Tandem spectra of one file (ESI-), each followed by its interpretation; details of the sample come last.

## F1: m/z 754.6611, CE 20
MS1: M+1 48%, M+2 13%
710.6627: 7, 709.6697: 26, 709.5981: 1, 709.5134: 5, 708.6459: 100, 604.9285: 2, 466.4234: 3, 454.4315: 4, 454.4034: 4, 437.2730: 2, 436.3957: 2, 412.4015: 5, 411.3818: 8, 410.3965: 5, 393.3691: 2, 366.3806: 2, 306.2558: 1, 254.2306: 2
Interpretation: The ion is C45H88NO7-. A better scan would help confirm this. Retention time: 376 s.

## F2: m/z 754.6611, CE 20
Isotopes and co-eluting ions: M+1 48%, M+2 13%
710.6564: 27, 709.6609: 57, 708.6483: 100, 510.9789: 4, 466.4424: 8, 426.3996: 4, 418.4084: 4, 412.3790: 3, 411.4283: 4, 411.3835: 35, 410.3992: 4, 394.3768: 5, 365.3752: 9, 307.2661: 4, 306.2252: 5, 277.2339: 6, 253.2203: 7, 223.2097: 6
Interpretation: The ion is C45H88NO7-. Class: Sphingolipids. A better scan would help confirm this. Retention time: 376 s.
Fragment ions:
m/z 411.3835 C26H51O3-
m/z 708.6483 C44H86NO5- (CH2O2 lost)

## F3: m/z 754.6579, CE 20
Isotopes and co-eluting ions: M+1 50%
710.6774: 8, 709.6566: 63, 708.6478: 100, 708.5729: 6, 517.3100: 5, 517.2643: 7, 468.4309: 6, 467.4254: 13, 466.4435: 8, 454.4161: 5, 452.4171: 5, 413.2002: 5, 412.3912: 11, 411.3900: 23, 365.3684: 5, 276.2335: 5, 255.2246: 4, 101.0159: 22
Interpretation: The ion is C45H88NO7-. A better scan would help confirm this. Retention time: 377 s.
Fragment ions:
m/z 276.2335 C18H30NO-
m/z 708.6478 C44H86NO5- (CH2O2 lost)

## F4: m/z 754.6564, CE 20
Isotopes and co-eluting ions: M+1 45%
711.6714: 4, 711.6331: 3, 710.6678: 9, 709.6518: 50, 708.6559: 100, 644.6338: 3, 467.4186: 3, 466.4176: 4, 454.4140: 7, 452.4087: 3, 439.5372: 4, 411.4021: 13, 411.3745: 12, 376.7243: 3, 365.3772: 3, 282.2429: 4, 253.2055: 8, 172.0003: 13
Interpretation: The ion is C45H88NO7-. Class: Sphingolipids. A better scan would help confirm this. Retention time: 378 s.
Fragment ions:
m/z 282.2429 C17H32NO2-
m/z 411.4021 C30H51-
m/z 708.6559 C44H86NO5- (CH2O2 lost)
m/z 710.6678 C44H88NO5- (CO2 lost)

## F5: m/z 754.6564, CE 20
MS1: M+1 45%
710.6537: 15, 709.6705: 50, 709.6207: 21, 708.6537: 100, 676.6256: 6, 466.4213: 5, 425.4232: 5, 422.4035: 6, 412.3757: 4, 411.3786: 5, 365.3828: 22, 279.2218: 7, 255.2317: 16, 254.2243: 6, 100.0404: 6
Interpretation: The ion is C45H88NO7-. A better scan would help confirm this. Retention time: 378 s.
Fragment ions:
m/z 100.0404 C4H6NO2-
m/z 676.6256 C43H82NO4- (C2H6O3 lost)
m/z 708.6537 C44H86NO5- (CH2O2 lost)

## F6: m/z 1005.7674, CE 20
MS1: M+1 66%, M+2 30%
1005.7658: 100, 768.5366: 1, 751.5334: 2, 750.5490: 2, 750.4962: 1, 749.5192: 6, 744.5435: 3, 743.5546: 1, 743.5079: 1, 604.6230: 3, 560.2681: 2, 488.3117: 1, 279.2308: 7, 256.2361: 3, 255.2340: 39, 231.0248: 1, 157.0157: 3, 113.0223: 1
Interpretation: Tentative composition C59H105O12-. Retention time: 388 s.
Candidates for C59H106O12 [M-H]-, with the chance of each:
CCCCCC=CCC=CCCCCCCCC(=O)OCC(COC1OC(C(=O)O)C(O)C(O)C1OC(=O)CCCCCCCCCCCCCCC)OC(=O)CCCCCCCCCCCCCCC: 30%
CCCCCC=CCC=CCCCCCCCC(=O)OC1C(OCC(COC(=O)CCCCCCCCCCCCCCC)OC(=O)CCCCCCCCCCCCCCC)OC(C(=O)O)C(O)C1O: 14%
none of these: 56%
Fragment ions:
m/z 255.2340 C16H31O2-
m/z 749.5192 C43H73O10-
m/z 751.5334 C43H75O10-
m/z 1005.7658 C59H105O12- (precursor)

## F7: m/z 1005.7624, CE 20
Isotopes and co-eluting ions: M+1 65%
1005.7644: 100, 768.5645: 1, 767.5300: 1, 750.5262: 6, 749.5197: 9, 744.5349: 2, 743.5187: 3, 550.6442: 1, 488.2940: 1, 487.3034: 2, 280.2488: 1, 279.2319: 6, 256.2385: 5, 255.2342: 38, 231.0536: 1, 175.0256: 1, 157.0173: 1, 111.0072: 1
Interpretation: Tentative composition C59H105O12-. Retention time: 389 s.
Fragment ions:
m/z 255.2342 C16H31O2-
m/z 279.2319 C18H31O2-
m/z 487.3034 C36H39O-
m/z 749.5197 C43H73O10-
m/z 750.5262 C43H74O10-•
m/z 1005.7644 C59H105O12- (precursor)

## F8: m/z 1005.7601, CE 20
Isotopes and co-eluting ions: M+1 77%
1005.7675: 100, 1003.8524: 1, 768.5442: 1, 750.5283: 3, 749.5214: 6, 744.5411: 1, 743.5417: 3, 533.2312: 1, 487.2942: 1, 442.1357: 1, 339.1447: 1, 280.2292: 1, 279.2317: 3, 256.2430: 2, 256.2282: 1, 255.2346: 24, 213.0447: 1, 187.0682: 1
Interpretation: Tentative composition C59H105O12-. Retention time: 390 s.
Fragment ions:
m/z 255.2346 C16H31O2-
m/z 279.2317 C18H31O2-
m/z 749.5214 C43H73O10-
m/z 750.5283 C43H74O10-•
m/z 1005.7675 C59H105O12- (precursor)

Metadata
Listed for the study as a whole: Arabidopsis thaliana, Oryza sativa, Solanum melongena, blank sample
Instrument: Waters XEVO-G2QTOF
Study: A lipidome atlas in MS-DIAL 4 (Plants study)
